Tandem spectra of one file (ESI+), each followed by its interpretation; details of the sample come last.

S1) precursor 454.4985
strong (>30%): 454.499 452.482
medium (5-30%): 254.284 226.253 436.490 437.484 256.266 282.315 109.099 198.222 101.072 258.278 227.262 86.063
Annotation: Best ion formula, uncertain: C30H64NO+. Observed at 776 s.

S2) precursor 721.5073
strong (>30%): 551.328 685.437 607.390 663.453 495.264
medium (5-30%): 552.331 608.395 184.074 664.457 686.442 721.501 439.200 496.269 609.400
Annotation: Best ion formula, uncertain: C44H70N2O4P+. Another ion of the same compound would help confirm this. Observed at 709 s.
Peaks:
  721.501 precursor
  663.453 C42H64O4P+ loss of C2H6N2
  607.390 C38H56O4P+
  551.328 C34H48O4P+
  495.264 C30H40O4P+
  184.074 C5H15NO4P+

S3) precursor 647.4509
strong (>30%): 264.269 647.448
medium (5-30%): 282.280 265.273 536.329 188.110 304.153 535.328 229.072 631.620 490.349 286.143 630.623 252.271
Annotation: Best ion formula, uncertain: C36H64NaO8+. Another ion of the same compound would help confirm this. Much of the strong signal is not assigned to this ion. Observed at 695 s.

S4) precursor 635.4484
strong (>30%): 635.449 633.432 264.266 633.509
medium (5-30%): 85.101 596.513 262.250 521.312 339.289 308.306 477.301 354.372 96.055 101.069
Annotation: By mass alone: 96.055 C4H6N3+, 85.101 C6H13+. Observed at 679 s.

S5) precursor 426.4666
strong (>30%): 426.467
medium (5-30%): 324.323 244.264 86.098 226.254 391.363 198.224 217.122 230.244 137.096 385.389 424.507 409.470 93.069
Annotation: By mass alone: 137.096 C9H13O+. Observed at 633 s.

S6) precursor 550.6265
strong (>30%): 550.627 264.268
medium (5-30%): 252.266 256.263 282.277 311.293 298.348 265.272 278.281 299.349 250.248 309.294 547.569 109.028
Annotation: Best ion formula, uncertain: C38H80N+. A better scan would help confirm this. Observed at 674 s.

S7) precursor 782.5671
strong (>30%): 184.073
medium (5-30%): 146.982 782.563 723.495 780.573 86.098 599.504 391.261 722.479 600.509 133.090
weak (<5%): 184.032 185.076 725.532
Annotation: C44H81NO8P+; most likely C44H80NO8P as [M+H]+. No structure assigned. Class: Glycerophospholipids. Observed at 776 s.
Peaks:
  782.563 precursor
  723.495 C41H72O8P+ loss of C3H9N
  600.509 C35H71NO4P+
  599.504 C39H67O4+
  391.261 C20H40O5P+
  184.073 C5H15NO4P+

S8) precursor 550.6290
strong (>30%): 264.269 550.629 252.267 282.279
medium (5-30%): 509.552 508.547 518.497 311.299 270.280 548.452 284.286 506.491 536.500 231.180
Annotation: Best ion formula, uncertain: C38H80N+. Observed at 741 s.

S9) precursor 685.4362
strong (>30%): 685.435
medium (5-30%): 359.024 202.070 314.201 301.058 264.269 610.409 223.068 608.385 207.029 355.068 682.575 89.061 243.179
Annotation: Ion formula C42H63NaO4P+; adduct and structure open. Another ion of the same compound would help confirm this. Observed at 698 s.

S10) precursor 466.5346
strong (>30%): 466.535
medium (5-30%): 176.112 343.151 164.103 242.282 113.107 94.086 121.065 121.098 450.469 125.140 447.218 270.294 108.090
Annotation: Best ion formula, uncertain: C32H68N+. A better scan would help confirm this. Observed at 613 s.

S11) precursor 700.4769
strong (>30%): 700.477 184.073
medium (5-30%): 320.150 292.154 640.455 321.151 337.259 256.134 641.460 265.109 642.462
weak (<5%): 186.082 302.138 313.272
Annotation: Losses from the precursor: C2H4O2 to 640.455. Observed at 645 s.

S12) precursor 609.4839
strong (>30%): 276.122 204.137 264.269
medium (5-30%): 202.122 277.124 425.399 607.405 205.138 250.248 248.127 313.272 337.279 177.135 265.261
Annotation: Unknown. Observed at 652 s.

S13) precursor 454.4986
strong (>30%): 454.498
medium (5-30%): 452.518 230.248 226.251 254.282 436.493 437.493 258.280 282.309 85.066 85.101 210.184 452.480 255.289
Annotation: Best ion formula, uncertain: C30H64NO+. Observed at 730 s.

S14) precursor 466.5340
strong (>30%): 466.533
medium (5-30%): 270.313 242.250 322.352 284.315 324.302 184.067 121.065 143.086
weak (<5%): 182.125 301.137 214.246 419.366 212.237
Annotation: Best ion formula, uncertain: C32H68N+. A better scan would help confirm this. Observed at 614 s.

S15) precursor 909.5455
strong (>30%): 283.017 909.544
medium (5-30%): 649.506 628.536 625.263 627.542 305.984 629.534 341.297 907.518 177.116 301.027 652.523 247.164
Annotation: C47H83NaO13P+; most likely C47H83O13P as [M+Na]+. No structure assigned. Class: Glycerophospholipids. Observed at 790 s.
Peaks:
  909.544 precursor
  649.506 C39H69O7+
  629.534 C37H73O7+

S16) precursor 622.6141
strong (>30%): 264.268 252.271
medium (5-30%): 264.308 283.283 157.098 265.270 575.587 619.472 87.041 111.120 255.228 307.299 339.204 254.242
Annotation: Likely the lipid Cer 40:1;O2 (C40H79NO3, [M+H]+). Observed at 719 s.

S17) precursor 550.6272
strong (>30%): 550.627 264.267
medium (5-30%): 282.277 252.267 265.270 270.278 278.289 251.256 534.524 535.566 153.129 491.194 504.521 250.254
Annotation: Best ion formula, uncertain: C38H80N+. Observed at 672 s.

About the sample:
Species named by the depositors: Homo sapiens
Instrument: maXis
Study design: Co-cultures of cystic fibrosis sputum samples with fermented food samples were grown in the WinCF system. Designs include fermented foods alone, sputum alone, sputum with food, and fermented foods at varying pH.
Food sample: FF6
Material: fermented food
Data set: CF Sputum vs. Food
Tags: sputum
MassIVE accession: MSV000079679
